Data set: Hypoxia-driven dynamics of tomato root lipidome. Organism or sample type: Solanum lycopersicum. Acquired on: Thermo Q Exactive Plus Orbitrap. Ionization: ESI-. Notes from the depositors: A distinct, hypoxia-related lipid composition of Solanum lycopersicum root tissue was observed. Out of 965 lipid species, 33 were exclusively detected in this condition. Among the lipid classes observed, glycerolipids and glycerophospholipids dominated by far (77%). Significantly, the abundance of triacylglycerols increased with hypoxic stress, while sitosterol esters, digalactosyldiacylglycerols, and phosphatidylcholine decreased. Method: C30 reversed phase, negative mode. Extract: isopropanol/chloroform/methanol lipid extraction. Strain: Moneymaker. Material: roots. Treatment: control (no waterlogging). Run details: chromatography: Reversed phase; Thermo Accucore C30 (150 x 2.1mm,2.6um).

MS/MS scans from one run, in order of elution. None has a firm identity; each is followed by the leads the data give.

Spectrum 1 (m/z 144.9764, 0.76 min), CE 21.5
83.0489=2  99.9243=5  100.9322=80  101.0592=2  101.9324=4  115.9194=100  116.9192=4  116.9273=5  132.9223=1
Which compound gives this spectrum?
Reads as inorganic or metal-containing ion. The spectrum may be mixed.

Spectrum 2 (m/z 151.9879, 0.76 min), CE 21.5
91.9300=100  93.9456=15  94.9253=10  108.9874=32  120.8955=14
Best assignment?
Reads as inorganic or metal-containing ion.

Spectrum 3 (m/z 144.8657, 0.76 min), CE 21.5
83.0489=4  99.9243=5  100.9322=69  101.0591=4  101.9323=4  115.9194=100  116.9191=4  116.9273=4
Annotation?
Reads as inorganic or metal-containing ion. The spectrum may be mixed.

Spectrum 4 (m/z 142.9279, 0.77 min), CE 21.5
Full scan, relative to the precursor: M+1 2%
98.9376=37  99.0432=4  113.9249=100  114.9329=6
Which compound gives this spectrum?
Reads as inorganic or metal-containing ion. This scan alone may not settle the call.

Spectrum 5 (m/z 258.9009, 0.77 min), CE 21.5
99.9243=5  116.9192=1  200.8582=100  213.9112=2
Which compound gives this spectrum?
Reads as inorganic or metal-containing ion. This scan alone may not settle the call.

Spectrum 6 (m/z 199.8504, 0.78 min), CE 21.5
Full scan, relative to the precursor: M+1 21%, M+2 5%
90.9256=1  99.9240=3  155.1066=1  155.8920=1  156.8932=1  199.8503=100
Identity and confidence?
Reads as inorganic or metal-containing ion.

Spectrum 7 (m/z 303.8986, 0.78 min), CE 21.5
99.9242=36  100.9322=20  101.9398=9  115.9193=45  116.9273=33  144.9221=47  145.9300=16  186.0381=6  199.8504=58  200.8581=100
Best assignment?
Reads as inorganic or metal-containing ion.

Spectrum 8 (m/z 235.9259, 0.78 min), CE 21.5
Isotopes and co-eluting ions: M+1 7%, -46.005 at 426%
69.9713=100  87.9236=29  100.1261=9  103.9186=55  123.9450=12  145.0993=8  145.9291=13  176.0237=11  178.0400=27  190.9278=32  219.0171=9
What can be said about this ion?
Reads as inorganic or metal-containing ion.

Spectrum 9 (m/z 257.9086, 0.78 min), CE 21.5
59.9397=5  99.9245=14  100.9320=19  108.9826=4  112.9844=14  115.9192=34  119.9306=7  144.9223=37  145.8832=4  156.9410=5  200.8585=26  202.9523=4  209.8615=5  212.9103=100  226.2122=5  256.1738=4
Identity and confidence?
Reads as inorganic or metal-containing ion.

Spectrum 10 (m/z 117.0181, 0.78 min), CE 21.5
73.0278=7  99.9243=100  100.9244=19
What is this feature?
Reads as inorganic or metal-containing ion. The spectrum may be mixed.

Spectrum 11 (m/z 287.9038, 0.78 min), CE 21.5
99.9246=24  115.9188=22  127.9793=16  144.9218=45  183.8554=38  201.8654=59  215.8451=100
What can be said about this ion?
Reads as inorganic or metal-containing ion.

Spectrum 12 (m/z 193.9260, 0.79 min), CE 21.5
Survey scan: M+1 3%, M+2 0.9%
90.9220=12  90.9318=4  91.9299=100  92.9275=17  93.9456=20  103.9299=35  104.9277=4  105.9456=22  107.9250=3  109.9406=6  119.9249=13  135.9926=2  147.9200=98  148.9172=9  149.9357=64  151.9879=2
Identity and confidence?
Reads as inorganic or metal-containing ion.

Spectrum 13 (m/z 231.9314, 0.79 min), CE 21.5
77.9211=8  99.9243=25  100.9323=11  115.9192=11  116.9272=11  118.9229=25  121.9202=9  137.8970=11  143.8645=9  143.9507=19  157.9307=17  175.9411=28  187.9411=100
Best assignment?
Reads as inorganic or metal-containing ion.

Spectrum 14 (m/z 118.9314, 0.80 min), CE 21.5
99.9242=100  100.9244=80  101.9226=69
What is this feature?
Reads as inorganic or metal-containing ion. The spectrum may be mixed.

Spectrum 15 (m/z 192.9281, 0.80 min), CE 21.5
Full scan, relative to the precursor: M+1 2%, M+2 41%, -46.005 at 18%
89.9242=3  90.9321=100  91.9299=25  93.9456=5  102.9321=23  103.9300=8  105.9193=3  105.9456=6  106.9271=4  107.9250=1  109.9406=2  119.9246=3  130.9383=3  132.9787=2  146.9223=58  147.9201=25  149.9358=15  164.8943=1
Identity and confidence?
Reads as inorganic or metal-containing ion.

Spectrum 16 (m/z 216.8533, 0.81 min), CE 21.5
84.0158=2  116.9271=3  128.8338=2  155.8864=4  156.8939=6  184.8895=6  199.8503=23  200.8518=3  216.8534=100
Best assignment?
Reads as inorganic or metal-containing ion.
